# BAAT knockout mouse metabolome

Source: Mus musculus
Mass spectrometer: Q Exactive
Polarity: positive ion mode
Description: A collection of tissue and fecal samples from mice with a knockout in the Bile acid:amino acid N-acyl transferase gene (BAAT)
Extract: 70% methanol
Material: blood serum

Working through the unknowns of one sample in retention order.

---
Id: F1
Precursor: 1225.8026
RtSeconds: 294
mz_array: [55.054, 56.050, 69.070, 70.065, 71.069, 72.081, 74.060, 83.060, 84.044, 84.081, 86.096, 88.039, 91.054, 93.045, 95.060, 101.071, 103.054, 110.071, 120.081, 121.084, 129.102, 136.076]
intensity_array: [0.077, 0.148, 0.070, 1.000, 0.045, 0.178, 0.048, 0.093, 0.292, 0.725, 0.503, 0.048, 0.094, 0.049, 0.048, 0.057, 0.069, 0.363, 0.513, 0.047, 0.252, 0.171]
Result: Low-mass fragments fit 136.076 C8H10NO+, 129.102 C6H13N2O+, 120.081 C8H10N+, 110.071 C5H8N3+, 103.054 C8H7+, 101.071 C4H9N2O+, 91.054 C7H7+, 86.096 C5H12N+, 84.081 C5H10N+, 84.044 C4H6NO+, 83.060 C4H7N2+, 72.081 C4H10N+, 70.065 C4H8N+, 69.070 C5H9+, 56.050 C3H6N+, 55.054 C4H7+. Often a marker: 136.076 (tyrosine immonium), 120.081 (phenylalanine immonium), 110.071 (histidine immonium); isomers are possible.

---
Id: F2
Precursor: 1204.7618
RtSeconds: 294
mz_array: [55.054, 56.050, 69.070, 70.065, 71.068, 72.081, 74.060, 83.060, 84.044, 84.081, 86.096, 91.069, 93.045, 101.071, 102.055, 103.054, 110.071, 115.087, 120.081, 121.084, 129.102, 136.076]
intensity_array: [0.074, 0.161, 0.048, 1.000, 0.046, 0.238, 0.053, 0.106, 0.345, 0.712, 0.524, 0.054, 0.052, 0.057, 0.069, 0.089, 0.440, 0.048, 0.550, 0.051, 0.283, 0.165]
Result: Low-mass fragments fit 136.076 C8H10NO+, 129.102 C6H13N2O+, 120.081 C8H10N+, 110.071 C5H8N3+, 103.054 C8H7+, 102.055 C4H8NO2+, 101.071 C4H9N2O+, 93.045 C5H5N2+, 86.096 C5H12N+, 84.081 C5H10N+, 84.044 C4H6NO+, 83.060 C4H7N2+, 74.060 C3H8NO+, 72.081 C4H10N+, 70.065 C4H8N+, 56.050 C3H6N+, 55.054 C4H7+. Often a marker: 136.076 (tyrosine immonium), 120.081 (phenylalanine immonium), 110.071 (histidine immonium); isomers are possible.

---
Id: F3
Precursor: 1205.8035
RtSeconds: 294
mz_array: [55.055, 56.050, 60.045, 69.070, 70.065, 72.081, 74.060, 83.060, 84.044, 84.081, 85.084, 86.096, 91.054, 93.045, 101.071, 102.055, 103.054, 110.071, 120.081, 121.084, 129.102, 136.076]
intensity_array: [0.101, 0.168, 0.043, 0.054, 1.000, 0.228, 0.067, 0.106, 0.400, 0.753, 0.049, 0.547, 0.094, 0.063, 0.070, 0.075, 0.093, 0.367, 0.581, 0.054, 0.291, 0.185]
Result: Low-mass fragments fit 136.076 C8H10NO+, 129.102 C6H13N2O+, 120.081 C8H10N+, 110.071 C5H8N3+, 103.054 C8H7+, 102.055 C4H8NO2+, 101.071 C4H9N2O+, 93.045 C5H5N2+, 91.054 C7H7+, 86.096 C5H12N+, 84.081 C5H10N+, 84.044 C4H6NO+, 83.060 C4H7N2+, 74.060 C3H8NO+, 72.081 C4H10N+, 70.065 C4H8N+, 69.070 C5H9+, 56.050 C3H6N+, 55.055 C4H7+. Often a marker: 136.076 (tyrosine immonium), 120.081 (phenylalanine immonium), 110.071 (histidine immonium); isomers are possible.

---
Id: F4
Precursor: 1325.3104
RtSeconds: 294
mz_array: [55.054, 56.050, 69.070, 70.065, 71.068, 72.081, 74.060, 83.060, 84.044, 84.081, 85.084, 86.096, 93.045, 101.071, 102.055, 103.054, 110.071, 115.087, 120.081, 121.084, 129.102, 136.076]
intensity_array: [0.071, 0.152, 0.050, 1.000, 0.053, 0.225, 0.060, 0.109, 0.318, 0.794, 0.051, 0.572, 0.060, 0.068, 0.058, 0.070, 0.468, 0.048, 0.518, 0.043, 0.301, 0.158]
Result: Low-mass fragments fit 136.076 C8H10NO+, 129.102 C6H13N2O+, 120.081 C8H10N+, 110.071 C5H8N3+, 103.054 C8H7+, 102.055 C4H8NO2+, 101.071 C4H9N2O+, 93.045 C5H5N2+, 86.096 C5H12N+, 84.081 C5H10N+, 84.044 C4H6NO+, 83.060 C4H7N2+, 74.060 C3H8NO+, 72.081 C4H10N+, 70.065 C4H8N+, 69.070 C5H9+, 56.050 C3H6N+, 55.054 C4H7+. Often a marker: 136.076 (tyrosine immonium), 120.081 (phenylalanine immonium), 110.071 (histidine immonium); isomers are possible.

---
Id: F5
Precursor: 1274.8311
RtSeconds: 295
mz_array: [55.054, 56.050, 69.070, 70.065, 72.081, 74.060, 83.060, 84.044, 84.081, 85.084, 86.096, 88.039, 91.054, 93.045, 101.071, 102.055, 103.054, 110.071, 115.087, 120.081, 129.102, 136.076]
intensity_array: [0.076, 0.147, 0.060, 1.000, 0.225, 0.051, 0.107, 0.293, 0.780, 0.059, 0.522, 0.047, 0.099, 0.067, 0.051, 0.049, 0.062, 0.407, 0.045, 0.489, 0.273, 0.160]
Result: Low-mass fragments fit 136.076 C8H10NO+, 129.102 C6H13N2O+, 120.081 C8H10N+, 110.071 C5H8N3+, 103.054 C8H7+, 101.071 C4H9N2O+, 93.045 C5H5N2+, 91.054 C7H7+, 86.096 C5H12N+, 84.081 C5H10N+, 84.044 C4H6NO+, 83.060 C4H7N2+, 74.060 C3H8NO+, 72.081 C4H10N+, 70.065 C4H8N+, 69.070 C5H9+, 56.050 C3H6N+, 55.054 C4H7+. Often a marker: 136.076 (tyrosine immonium), 120.081 (phenylalanine immonium), 110.071 (histidine immonium); isomers are possible.

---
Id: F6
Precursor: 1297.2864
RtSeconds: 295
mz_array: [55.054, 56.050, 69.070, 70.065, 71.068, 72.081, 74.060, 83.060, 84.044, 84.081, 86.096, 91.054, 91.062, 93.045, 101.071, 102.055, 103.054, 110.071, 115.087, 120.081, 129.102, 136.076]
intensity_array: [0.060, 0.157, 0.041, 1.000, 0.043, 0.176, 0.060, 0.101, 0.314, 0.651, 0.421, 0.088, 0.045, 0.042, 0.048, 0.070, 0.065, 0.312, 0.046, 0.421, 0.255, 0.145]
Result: Low-mass fragments fit 136.076 C8H10NO+, 129.102 C6H13N2O+, 120.081 C8H10N+, 110.071 C5H8N3+, 103.054 C8H7+, 102.055 C4H8NO2+, 91.054 C7H7+, 86.096 C5H12N+, 84.081 C5H10N+, 84.044 C4H6NO+, 83.060 C4H7N2+, 74.060 C3H8NO+, 72.081 C4H10N+, 70.065 C4H8N+, 56.050 C3H6N+, 55.054 C4H7+. Often a marker: 120.081 (phenylalanine immonium), 110.071 (histidine immonium), 86.096 (leucine or isoleucine immonium); isomers are possible.

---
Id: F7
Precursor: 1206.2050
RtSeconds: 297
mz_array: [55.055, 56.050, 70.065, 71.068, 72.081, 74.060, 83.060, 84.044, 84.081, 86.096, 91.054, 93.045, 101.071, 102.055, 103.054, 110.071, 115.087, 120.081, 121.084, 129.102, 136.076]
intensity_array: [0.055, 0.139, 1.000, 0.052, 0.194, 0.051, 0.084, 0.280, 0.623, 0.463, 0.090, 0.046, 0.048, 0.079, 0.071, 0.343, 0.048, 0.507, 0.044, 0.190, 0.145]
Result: Low-mass fragments fit 136.076 C8H10NO+, 129.102 C6H13N2O+, 120.081 C8H10N+, 110.071 C5H8N3+, 103.054 C8H7+, 102.055 C4H8NO2+, 91.054 C7H7+, 86.096 C5H12N+, 84.081 C5H10N+, 84.044 C4H6NO+, 83.060 C4H7N2+, 74.060 C3H8NO+, 72.081 C4H10N+, 70.065 C4H8N+, 56.050 C3H6N+, 55.055 C4H7+. Often a marker: 120.081 (phenylalanine immonium), 110.071 (histidine immonium), 86.096 (leucine or isoleucine immonium); isomers are possible.

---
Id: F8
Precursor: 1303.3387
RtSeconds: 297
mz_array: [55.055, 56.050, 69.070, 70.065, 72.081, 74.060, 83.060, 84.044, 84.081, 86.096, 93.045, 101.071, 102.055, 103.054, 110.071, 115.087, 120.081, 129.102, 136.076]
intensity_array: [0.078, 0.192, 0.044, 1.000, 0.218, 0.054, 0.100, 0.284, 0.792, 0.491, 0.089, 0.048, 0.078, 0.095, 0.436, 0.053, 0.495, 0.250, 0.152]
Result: Low-mass fragments fit 136.076 C8H10NO+, 129.102 C6H13N2O+, 120.081 C8H10N+, 115.087 C5H11N2O+, 110.071 C5H8N3+, 103.054 C8H7+, 102.055 C4H8NO2+, 93.045 C5H5N2+, 86.096 C5H12N+, 84.081 C5H10N+, 84.044 C4H6NO+, 83.060 C4H7N2+, 74.060 C3H8NO+, 72.081 C4H10N+, 70.065 C4H8N+, 56.050 C3H6N+, 55.055 C4H7+. Often a marker: 136.076 (tyrosine immonium), 120.081 (phenylalanine immonium), 110.071 (histidine immonium); isomers are possible.
